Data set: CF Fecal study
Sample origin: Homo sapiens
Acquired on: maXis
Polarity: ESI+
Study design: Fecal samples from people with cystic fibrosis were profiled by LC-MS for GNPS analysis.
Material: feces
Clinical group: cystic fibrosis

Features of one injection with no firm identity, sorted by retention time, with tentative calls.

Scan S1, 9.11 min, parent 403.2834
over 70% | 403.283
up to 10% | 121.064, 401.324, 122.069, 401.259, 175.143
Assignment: Best ion formula, uncertain: C23H40NaO4+. Another ion of the same compound would help confirm this.

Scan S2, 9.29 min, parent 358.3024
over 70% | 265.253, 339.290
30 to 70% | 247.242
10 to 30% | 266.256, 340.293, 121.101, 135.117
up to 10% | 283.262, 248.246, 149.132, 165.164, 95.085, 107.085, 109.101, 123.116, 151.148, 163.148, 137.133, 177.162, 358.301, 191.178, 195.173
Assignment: Tentatively the lipid MG 18:1 (C21H40O4, [M+H]+). The selected precursor is its M+1 isotope peak. Estimated probability 0.65.

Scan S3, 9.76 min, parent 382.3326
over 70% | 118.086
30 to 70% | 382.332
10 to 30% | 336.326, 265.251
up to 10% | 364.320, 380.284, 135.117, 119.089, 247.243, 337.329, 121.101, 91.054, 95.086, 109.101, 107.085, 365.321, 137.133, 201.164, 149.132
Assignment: Tentatively the lipid FA 18:1 amide of norvaline (C23H43NO3, [M+H]+). Estimated probability 0.60.
Fragment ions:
- 118.086 C5H12NO2+
- 121.101 C9H13+
- 135.117 C10H15+
- 247.243 C18H31+
- 265.251 C18H33O+
- 336.326 C22H42NO+ loss of CH2O2
- 364.320 C23H42NO2+ loss of H2O
- 382.332 C23H44NO3+ (precursor)

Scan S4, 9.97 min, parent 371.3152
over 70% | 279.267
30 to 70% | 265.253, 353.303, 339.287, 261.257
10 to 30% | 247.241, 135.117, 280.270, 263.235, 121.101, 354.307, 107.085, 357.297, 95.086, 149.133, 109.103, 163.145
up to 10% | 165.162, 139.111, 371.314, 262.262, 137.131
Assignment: Ion C22H43O4+, likely [M+H]+ of C22H42O4; structure open. Estimated probability 0.95.
Fragment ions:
- 95.086 C7H11+
- 107.085 C8H11+
- 121.101 C9H13+
- 135.117 C10H15+
- 139.111 C9H15O+
- 149.133 C11H17+
- 261.257 C19H33+
- 265.253 C18H33O+
- 279.267 C19H35O+ loss of C3H8O3
- 339.287 C21H39O3+ loss of CH4O
- 353.303 C22H41O3+ loss of H2O
- 357.297 C21H41O4+ loss of CH2
- 371.314 C22H43O4+ (precursor)

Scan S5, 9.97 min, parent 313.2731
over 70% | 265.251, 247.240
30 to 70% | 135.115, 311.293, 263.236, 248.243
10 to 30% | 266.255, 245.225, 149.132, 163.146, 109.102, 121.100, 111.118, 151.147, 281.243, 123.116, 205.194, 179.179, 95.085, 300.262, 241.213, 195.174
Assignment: Ion C19H37O3+, likely [M+H]+ of C19H36O3; structure open. Likely class: Fatty Acyls. Estimated probability 0.89.
Fragment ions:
- 95.085 C7H11+
- 121.100 C9H13+
- 123.116 C9H15+
- 149.132 C11H17+
- 151.147 C11H19+
- 179.179 C13H23+
- 195.174 C13H23O+
- 245.225 C18H29+ loss of CH8O3
- 247.240 C18H31+ loss of CH6O3
- 263.236 C18H31O+ loss of CH6O2
- 265.251 C18H33O+ loss of CH4O2

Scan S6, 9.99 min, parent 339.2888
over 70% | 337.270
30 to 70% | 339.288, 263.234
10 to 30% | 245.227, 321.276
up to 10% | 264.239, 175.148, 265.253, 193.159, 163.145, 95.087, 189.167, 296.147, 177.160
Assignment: Best ion formula, uncertain: C21H39O3+. Another ion of the same compound would help confirm this.

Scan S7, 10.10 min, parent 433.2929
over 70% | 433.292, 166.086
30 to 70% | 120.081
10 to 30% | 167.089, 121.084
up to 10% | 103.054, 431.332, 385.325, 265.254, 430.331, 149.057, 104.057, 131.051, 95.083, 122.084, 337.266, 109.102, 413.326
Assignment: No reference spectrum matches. No formula scored well. Small ions: 120.081 C8H10N+, 103.054 C8H7+. Commonly read as 120.081 (phenylalanine immonium), though other structures fit.

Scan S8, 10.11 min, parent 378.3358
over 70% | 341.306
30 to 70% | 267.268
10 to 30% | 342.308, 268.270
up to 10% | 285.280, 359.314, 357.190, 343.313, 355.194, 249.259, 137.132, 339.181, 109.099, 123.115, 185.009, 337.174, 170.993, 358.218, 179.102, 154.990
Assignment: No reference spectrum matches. Tentative formulas, best first: C24H44NO2+ 0.51. If right, neutral C24H43NO2, [M+H]+. Under C24H44NO2+: assigned ions: 285.280 C18H37O2+, 267.268 C18H35O+.

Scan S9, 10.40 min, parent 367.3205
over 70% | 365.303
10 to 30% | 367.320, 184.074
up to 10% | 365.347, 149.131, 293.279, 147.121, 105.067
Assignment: The ion is C23H43O3+. Another ion of the same compound would help confirm this.

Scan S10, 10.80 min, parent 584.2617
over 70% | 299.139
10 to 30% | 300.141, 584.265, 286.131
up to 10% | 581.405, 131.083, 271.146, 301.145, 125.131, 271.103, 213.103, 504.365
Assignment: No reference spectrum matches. Tentative formulas, best first: C33H39NNaO7+ 0.11.

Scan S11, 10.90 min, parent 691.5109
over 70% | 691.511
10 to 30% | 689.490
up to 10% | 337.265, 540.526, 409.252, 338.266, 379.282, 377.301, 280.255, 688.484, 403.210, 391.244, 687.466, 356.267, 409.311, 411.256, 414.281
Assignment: Best ion formula, uncertain: C39H72NaO8+. A better scan would help confirm this.

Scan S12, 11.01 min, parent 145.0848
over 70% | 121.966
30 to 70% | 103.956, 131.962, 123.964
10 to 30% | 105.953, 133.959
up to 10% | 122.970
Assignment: Best ion formula, uncertain: C7H13O3+. Much of the strong signal is not assigned to this ion.

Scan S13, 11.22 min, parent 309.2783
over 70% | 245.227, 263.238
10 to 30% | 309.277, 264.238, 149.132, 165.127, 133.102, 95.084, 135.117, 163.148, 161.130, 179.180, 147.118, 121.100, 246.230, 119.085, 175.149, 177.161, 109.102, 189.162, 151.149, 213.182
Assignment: Ion C20H37O2+, likely [M+H]+ of C20H36O2; structure open. Likely class: Fatty Acyls. Estimated probability 0.84.
Fragment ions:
- 95.084 C7H11+
- 109.102 C8H13+
- 119.085 C9H11+
- 133.102 C10H13+
- 135.117 C10H15+
- 149.132 C11H17+
- 151.149 C11H19+
- 163.148 C12H19+
- 165.127 C11H17O+
- 179.180 C13H23+
- 245.227 C18H29+ loss of C2H8O2
- 309.277 C20H37O2+ (precursor)

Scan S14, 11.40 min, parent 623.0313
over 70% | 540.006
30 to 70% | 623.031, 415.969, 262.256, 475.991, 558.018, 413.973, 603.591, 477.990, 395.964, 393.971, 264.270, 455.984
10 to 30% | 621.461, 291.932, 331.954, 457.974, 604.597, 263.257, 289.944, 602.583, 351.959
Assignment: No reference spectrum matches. No formula scored well.

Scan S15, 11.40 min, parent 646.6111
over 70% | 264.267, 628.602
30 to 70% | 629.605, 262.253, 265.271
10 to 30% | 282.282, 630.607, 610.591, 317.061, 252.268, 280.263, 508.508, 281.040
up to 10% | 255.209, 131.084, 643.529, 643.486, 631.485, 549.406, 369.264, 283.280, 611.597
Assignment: Tentatively the lipid Cer 42:3;O2 (C42H79NO3, [M+H]+). Estimated probability 0.53.
Fragment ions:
- 252.268 C17H34N+
- 255.209 C19H27+
- 262.253 C18H32N+
- 264.267 C18H34N+
- 280.263 C18H34NO+
- 508.508 C33H66NO2+
- 610.591 C42H76NO+ loss of 2 H2O
- 628.602 C42H78NO2+ loss of H2O
- 629.605 C42H79NO2+•

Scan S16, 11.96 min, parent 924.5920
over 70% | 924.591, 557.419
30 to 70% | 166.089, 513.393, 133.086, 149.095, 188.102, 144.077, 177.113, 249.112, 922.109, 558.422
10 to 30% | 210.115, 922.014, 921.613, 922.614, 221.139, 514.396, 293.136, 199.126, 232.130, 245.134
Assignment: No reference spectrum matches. No formula scored well. Small ions: 133.086 C6H13O3+. Commonly read as 133.086 (polyethylene glycol unit), though other structures fit.

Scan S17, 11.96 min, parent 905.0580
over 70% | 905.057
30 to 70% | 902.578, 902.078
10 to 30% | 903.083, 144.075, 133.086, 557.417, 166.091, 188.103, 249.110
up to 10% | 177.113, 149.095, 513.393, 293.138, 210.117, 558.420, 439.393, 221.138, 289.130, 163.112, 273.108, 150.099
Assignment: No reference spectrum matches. No formula scored well. Small ions: 163.112 C11H15O+, 133.086 C6H13O3+. Commonly read as 133.086 (polyethylene glycol unit), though other structures fit.

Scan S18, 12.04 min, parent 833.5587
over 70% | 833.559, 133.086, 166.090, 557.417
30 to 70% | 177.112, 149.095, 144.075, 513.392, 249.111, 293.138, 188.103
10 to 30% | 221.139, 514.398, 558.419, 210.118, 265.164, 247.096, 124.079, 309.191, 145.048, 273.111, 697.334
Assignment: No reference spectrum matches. No formula scored well. Small ions: 144.075 C5H10N3O2+, 133.086 C6H13O3+. Commonly read as 133.086 (polyethylene glycol unit), though other structures fit.

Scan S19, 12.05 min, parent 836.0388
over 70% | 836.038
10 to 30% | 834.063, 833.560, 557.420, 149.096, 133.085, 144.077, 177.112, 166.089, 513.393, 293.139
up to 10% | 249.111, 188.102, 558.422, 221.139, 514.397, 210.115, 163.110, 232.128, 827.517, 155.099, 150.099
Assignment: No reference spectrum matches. No formula scored well.

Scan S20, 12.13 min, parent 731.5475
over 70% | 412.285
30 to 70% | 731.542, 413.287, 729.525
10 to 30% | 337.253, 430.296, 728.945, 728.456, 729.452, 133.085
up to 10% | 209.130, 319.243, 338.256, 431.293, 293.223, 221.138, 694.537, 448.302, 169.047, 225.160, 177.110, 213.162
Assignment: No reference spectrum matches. No formula scored well.

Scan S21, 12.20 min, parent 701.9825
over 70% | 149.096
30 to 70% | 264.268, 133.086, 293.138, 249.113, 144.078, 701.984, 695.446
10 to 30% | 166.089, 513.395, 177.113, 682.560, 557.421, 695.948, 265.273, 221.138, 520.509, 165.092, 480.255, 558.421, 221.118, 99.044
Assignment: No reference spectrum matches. No formula scored well. Small ions: 133.086 C6H13O3+, 99.044 C5H7O2+. Commonly read as 133.086 (polyethylene glycol unit), though other structures fit.

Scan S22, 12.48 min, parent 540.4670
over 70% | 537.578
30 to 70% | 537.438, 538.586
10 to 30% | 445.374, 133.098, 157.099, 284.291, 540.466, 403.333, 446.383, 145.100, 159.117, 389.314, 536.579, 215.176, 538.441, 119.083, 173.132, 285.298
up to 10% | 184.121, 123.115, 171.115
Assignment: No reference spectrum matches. No formula scored well. Small ions: 173.132 C13H17+, 159.117 C12H15+.
